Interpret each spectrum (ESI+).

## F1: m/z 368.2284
mz 93.0436 abund 6 C5H5N2+
mz 95.0608 abund 5 C5H7N2+
mz 110.0714 abund 92 C5H8N3+
mz 111.0730 abund 8
mz 120.0806 abund 12 C8H10N+
mz 129.1018 abund 9 C6H13N2O+
mz 130.0832 abund 6
mz 136.0750 abund 6 C8H10NO+
mz 138.0658 abund 9 C6H8N3O+
mz 145.0935 abund 7
mz 164.1170 abund 63 C9H14N3+
mz 165.1206 abund 7
mz 175.0835 abund 5
mz 175.1181 abund 6 C6H15N4O2+ (C11H15NO2 lost)
mz 178.1389 abund 8
mz 188.0683 abund 5
mz 190.0579 abund 7
mz 192.1117 abund 14 C10H14N3O+ (C7H16N2O3 lost)
mz 197.1275 abund 7 C10H17N2O2+ (C7H13N3O2 lost)
mz 209.1399 abund 100 C10H17N4O+ (C7H13NO3 lost)
mz 210.1428 abund 13
mz 219.1124 abund 5 C12H15N2O2+ (C5H15N3O2 lost)
mz 220.1159 abund 6
mz 225.0828 abund 7
mz 226.1571 abund 5
mz 237.1338 abund 27 C11H17N4O2+ (C6H13NO2 lost)
mz 248.1033 abund 5
mz 296.1239 abund 10
Ion C17H30N5O4+, likely [M+H]+ of C17H29N5O4; structure open. Estimated probability 0.92. RT 0.7 min.
Possible structures for C17H29N5O4 [M+H]+ (probability): 0.17 CCC(C)C(NC(=O)C(NC(=O)C(N)Cc1cnc[nH]1)C(C)C)C(=O)O; 0.06 CC(C)CC(NC(=O)C(NC(=O)C(N)Cc1cnc[nH]1)C(C)C)C(=O)O; 0.77 not listed

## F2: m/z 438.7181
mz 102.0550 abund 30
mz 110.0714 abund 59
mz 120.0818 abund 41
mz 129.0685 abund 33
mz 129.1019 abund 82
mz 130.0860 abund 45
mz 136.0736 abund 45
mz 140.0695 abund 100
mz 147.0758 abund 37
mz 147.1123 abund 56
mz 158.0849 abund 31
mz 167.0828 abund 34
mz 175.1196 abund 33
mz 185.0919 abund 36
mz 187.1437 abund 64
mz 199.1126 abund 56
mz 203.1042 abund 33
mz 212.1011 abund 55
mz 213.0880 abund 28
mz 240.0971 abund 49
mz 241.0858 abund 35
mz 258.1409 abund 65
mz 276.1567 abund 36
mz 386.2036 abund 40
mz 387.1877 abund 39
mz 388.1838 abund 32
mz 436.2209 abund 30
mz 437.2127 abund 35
Small ions: 147.1123 C6H15N2O2+, 147.0758 C5H11N2O3+, 120.0818 C8H10N+, 102.0550 C4H8NO2+. Formula: undetermined. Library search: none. RT 0.6 min.

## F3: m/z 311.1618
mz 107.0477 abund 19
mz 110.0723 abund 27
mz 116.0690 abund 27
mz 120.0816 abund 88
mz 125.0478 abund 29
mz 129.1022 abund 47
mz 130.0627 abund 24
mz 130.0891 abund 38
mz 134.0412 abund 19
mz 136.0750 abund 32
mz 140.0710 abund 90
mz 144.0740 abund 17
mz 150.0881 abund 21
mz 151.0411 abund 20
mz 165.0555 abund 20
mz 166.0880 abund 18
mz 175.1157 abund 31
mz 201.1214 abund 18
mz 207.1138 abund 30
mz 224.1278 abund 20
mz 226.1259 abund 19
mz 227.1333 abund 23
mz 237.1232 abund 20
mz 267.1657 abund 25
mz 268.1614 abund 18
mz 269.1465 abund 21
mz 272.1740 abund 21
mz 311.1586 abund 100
Small ions: 140.0710 C7H10NO2+, 120.0816 C8H10N+. Formula: undetermined. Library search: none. RT 0.8 min.

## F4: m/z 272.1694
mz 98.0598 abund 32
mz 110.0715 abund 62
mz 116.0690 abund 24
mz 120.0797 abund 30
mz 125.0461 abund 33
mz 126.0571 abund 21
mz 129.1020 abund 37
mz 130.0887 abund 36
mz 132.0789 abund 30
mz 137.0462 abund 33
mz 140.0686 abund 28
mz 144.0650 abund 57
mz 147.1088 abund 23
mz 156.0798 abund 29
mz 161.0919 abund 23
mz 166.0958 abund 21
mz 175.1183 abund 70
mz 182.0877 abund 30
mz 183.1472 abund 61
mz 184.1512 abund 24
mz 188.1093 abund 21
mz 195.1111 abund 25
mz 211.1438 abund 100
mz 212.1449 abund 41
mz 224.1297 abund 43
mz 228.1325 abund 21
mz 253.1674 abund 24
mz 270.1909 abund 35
Formula: undetermined. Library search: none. RT 0.8 min.

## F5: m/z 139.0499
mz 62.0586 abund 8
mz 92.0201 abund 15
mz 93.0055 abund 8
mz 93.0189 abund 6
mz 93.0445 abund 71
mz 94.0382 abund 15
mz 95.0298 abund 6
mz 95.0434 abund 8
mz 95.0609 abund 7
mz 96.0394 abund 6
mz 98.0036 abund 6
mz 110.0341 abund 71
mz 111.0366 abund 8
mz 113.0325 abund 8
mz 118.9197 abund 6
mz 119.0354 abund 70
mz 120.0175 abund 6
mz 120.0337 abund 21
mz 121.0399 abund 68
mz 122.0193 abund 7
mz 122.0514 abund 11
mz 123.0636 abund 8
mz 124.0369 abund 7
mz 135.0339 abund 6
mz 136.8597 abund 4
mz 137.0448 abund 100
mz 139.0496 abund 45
Losses from the precursor: H2O to 121.0399, CH2O2 to 93.0445. Small ions: 110.0341 C4H4N3O+, 95.0609 C5H7N2+, 93.0445 C5H5N2+. Formula: undetermined. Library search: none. RT 0.3 min.

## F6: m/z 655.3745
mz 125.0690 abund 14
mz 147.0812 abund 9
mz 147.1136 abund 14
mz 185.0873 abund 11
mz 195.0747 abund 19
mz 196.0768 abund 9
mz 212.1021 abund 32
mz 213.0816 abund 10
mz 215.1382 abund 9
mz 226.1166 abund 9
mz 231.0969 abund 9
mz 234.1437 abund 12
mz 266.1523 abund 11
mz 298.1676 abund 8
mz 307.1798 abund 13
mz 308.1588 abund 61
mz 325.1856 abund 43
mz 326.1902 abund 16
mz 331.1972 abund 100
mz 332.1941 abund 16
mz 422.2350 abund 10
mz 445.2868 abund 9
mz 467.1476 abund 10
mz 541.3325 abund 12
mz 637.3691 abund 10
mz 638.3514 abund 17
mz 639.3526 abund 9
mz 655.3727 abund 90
Losses from the precursor: NH3 to 638.3514. Candidate ion formulas, none certain: C28H55N4O13+, score 0.25. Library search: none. RT 0.8 min.

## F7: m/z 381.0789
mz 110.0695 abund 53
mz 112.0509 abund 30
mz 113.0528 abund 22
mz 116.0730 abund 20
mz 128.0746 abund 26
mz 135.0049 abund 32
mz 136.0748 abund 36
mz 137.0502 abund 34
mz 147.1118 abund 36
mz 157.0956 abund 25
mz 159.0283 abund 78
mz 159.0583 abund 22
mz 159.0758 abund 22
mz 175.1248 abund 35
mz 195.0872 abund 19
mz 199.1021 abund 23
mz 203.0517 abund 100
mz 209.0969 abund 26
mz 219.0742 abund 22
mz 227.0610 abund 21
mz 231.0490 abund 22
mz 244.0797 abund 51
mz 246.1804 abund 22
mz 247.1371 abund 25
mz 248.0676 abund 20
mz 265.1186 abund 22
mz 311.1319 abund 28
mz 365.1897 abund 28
Small ions: 159.0758 C6H11N2O3+, 147.1118 C6H15N2O2+. Formula: undetermined. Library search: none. RT 0.3 min.

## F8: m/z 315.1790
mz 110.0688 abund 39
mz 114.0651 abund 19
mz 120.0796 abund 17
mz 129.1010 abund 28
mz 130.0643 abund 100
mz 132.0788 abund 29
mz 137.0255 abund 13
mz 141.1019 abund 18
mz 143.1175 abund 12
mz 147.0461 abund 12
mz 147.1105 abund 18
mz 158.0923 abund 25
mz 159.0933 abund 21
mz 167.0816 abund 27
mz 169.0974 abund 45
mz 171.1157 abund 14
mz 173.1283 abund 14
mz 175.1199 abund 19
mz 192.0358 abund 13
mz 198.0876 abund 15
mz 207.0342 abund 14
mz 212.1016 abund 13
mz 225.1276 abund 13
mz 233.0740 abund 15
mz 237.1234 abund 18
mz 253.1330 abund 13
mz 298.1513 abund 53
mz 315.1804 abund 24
Losses from the precursor: NH3 to 298.1513. Small ions: 114.0651 C4H8N3O+. Candidate ion formulas, none certain: C15H24N4NaO2+, score 0.18. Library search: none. RT 0.8 min.

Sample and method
Organism: Mus musculus
Acquired on: maXis
Preparation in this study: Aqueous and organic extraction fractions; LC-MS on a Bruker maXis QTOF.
This injection: extract: aqueous
Data set: Mouse dataset
Tags: Mouse
Repository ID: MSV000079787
